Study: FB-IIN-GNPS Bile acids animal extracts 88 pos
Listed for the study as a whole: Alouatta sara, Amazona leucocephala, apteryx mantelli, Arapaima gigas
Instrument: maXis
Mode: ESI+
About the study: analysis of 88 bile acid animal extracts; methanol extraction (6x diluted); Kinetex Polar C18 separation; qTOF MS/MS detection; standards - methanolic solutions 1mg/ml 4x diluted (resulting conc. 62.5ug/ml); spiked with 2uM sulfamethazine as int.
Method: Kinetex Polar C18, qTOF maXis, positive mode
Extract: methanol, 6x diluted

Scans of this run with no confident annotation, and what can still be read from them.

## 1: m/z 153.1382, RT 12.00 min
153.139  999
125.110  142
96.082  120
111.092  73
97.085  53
Best ion formula, uncertain: C9H17N2+. This scan alone may not settle the call.

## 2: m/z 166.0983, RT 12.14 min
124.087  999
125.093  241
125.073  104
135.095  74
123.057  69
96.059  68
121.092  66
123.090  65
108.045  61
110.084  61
Precursor loses C2H2O to 124.087. Fragments with one fitting formula: 124.087 C6H10N3+.

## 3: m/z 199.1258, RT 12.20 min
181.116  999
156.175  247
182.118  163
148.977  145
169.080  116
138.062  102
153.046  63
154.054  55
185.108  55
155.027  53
Precursor loses H2O to 181.116.

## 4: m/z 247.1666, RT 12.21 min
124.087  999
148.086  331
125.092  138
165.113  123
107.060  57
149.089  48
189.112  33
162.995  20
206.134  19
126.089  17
Best ion formula, uncertain: C12H19N6+. Confidence 0.74.
Peaks:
  107.060: C6H7N2+
  124.087: C6H10N3+
  148.086: C8H10N3+ loss of C4H9N3
  165.113: C8H13N4+ loss of C4H6N2

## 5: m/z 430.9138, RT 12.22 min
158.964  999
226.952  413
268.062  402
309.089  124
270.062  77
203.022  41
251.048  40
Probably not a sample metabolite as such: salt cluster ion, C6O6F9Na4+. Confidence 0.91.

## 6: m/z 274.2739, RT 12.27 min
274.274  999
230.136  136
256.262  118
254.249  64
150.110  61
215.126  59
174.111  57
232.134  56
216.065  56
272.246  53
Ion C16H36NO2+, likely [M+H]+ of C16H35NO2; structure open.

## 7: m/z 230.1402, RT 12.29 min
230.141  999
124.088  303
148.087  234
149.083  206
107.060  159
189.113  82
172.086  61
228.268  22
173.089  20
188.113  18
Best ion formula, uncertain: C12H16N5+. This scan alone may not settle the call. Confidence 0.80.
Peaks:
  107.060: C6H7N2+
  148.087: C8H10N3+ loss of C4H6N2
  172.086: C10H10N3+ loss of C2H6N2
  189.113: C10H13N4+ loss of C2H3N
  230.141: C12H16N5+ (precursor)

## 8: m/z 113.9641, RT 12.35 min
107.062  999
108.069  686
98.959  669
Likely inorganic or metal-containing ion. This scan alone may not settle the call. Confidence 0.78.

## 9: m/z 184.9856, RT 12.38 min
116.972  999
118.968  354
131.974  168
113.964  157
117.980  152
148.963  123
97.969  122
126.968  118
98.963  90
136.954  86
Likely inorganic or metal-containing ion. Confidence 0.80.

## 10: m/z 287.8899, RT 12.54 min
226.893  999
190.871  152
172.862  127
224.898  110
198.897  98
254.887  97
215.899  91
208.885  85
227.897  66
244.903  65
Likely inorganic or metal-containing ion. Confidence 0.80.

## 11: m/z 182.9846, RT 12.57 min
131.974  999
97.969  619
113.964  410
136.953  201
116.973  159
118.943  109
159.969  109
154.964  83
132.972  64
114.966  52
Likely inorganic or metal-containing ion. Confidence 0.80.

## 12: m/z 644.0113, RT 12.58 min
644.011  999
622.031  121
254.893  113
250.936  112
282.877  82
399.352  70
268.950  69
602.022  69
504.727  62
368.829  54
Likely inorganic or metal-containing ion. Confidence 0.65.

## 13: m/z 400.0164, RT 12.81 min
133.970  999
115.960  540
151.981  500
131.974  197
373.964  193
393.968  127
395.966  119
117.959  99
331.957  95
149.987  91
Likely inorganic or metal-containing ion. Confidence 0.80.

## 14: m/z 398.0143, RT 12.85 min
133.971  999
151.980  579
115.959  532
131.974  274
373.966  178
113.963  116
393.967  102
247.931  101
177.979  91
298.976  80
Likely inorganic or metal-containing ion. Confidence 0.80.

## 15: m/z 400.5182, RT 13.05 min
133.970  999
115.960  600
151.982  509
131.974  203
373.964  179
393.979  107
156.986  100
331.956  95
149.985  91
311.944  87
Likely inorganic or metal-containing ion. Confidence 0.80.

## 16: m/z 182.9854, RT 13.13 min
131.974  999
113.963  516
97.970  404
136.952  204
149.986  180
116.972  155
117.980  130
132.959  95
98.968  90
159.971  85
Likely inorganic or metal-containing ion. Confidence 0.80.
